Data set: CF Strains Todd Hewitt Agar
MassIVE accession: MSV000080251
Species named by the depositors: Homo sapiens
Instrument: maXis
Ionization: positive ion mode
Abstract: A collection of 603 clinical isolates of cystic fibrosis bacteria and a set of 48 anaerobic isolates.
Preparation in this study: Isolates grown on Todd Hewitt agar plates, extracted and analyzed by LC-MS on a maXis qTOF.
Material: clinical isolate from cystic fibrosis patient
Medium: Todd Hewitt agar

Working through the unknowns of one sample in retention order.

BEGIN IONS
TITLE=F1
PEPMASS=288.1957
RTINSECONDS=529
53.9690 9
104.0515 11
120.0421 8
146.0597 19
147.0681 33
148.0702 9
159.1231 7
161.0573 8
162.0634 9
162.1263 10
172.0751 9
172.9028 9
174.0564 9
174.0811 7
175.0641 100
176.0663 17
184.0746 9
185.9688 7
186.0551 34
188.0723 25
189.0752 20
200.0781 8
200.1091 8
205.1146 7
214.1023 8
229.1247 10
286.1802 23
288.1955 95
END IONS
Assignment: The ion is C18H26NO2+.

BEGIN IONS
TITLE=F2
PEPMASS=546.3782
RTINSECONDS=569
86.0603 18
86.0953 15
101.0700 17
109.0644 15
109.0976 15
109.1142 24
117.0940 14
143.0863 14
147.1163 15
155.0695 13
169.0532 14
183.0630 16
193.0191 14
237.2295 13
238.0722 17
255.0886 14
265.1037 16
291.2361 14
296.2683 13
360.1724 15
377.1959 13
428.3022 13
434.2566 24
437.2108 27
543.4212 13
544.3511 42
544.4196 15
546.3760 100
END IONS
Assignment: Low-mass fragments fit 147.1163 C11H15+, 143.0863 C11H11+, 101.0700 C4H9N2O+, 86.0953 C5H12N+, 86.0603 C4H8NO+. Formula: undetermined. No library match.

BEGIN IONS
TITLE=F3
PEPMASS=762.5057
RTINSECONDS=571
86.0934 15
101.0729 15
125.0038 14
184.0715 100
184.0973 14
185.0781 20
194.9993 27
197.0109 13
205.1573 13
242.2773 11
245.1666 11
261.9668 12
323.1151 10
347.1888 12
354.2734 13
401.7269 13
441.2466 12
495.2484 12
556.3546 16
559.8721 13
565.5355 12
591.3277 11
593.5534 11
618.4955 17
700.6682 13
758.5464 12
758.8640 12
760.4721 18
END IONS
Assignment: Ion formula probably C43H73NO8P+. Likely class: Glycerophospholipids. Confidence 0.78.
Annotated peaks: 184.0715 = C5H15NO4P+; 184.0973 = C9H14NO3+; 205.1573 = C14H21O+; 354.2734 = C17H41NO4P+; 495.2484 = C26H40O7P+; 556.3546 = C33H51NO4P+; 565.5355 = C40H69O+ (C3H4NO7P lost)

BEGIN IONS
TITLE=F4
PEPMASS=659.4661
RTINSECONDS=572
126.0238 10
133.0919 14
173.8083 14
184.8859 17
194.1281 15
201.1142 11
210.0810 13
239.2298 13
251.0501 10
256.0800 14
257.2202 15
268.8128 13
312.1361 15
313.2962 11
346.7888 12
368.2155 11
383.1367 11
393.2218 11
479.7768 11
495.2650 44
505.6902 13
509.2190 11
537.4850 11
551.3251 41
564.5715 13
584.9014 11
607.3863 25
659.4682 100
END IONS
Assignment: Ion formula probably C36H68O8P+. Another ion of the same compound would help confirm this. Much of the strong signal is not assigned to this ion.

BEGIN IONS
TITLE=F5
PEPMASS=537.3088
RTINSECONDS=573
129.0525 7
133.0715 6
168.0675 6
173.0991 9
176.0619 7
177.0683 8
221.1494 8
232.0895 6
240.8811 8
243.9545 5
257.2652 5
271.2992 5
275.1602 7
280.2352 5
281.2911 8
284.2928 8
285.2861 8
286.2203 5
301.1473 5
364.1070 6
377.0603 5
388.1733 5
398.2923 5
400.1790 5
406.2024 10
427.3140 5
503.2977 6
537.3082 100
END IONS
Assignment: Ion formula probably C31H47NaO4P+. Another ion of the same compound would help confirm this.

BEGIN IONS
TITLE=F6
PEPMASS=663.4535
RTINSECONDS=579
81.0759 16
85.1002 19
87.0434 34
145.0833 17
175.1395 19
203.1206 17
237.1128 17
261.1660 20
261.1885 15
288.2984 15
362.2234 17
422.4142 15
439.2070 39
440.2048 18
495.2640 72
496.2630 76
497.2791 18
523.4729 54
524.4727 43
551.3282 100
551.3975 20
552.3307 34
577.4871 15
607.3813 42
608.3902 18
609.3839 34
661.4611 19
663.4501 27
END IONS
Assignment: Tentatively Tris(2,4-di-tert-butylphenyl)phosphate, CC(C)(C)c1ccc(OP(=O)(Oc2ccc(C(C)(C)C)cc2C(C)(C)C)Oc2ccc(C(C)(C)C)cc2C(C)(C)C)c(C(C)(C)C)c1 or a related isomer (C42H63O4P, [M+H]+).

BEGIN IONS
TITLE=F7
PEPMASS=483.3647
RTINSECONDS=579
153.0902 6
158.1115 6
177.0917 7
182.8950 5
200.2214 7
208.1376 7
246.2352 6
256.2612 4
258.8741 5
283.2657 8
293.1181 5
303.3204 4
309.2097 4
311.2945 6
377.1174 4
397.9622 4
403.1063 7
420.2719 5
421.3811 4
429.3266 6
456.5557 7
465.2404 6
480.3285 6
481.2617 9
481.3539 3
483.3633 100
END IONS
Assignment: Ion formula probably C26H52NaO6+. Another ion of the same compound would help confirm this.

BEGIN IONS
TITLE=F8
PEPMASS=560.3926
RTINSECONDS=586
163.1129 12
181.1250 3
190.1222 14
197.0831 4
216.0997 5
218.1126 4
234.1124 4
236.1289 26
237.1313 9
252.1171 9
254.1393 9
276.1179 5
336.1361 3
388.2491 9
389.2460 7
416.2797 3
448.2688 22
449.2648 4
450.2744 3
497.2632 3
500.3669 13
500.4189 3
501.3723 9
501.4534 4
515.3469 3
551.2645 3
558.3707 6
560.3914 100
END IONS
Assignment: Ion C31H55NNaO6+, likely [M+Na]+ of C31H55NO6; structure open. A better scan would help confirm this. Confidence 0.78.
Annotated peaks: 190.1222 = C12H16NO+; 218.1126 = C11H17NNaO2+; 234.1124 = C13H16NO3+; 236.1289 = C13H18NO3+; 254.1393 = C13H20NO4+; 276.1179 = C13H19NNaO4+; 448.2688 = C23H39NNaO6+ (C8H16 lost); 500.3669 = C29H51NNaO4+ (C2H4O2 lost); 560.3914 = C31H55NNaO6+ (precursor)
